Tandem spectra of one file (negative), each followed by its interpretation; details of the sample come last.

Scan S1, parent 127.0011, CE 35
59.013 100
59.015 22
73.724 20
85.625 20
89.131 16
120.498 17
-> Likely formula C3H6O4 ([M+Na-2H]-, ion C3H4NaO4-). This ion alone may not settle the call. Retention 16.8 min.

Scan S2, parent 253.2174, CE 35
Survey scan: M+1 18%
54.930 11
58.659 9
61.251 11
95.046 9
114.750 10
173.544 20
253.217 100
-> Tentative composition C16H29O2-. A better scan would help confirm this. Retention 16.8 min.

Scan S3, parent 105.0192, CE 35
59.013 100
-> Precursor loses CH2O2 to 59.013. The ion is C3H5O4-. A better scan would help confirm this. Retention 16.8 min.

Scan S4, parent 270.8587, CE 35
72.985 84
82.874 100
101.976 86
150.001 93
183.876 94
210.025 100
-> Likely inorganic or metal-containing ion. Retention 16.8 min.

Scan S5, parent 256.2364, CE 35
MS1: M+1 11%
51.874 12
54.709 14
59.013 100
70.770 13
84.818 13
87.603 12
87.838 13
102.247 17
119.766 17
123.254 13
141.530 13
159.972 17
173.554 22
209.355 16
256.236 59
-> The ion is C16H31O2-. What was isolated is the M+1 isotope of that ion. Retention 16.8 min.

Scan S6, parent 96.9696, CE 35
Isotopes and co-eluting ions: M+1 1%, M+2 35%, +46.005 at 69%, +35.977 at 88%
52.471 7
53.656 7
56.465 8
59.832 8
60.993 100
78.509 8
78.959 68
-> Precursor loses H2O to 78.959, HCl to 60.993. Likely formula CH3ClO3 ([M-H]-, ion CH2ClO3-). A better scan would help confirm this. Retention 16.8 min.
Candidates, with the chance of each: chloromethanetriol, OC(O)(O)Cl as [M-H]- (28%); Carbonic acid, O=C(O)O as [M+Cl]- (5%); none of these (67%)

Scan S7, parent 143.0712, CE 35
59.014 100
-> Tentative composition C7H11O3-. The spectrum may be mixed. Retention 16.8 min.

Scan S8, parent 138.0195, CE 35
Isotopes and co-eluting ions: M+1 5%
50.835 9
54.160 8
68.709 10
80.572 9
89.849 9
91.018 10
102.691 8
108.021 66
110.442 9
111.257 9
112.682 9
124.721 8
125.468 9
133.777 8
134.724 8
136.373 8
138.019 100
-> Likely formula C6H5NO3 ([M-H]-, ion C6H4NO3-). Retention 16.8 min.

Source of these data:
Organism or sample type: Vibrio cholerae
MS platform: Thermo Fusion Orbitrap
Study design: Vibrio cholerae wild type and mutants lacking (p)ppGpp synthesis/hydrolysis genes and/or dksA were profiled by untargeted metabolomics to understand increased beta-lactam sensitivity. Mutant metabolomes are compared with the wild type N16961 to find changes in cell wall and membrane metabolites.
Material: bacterial cells
Method: hilic neg
Strain: N16961 background
This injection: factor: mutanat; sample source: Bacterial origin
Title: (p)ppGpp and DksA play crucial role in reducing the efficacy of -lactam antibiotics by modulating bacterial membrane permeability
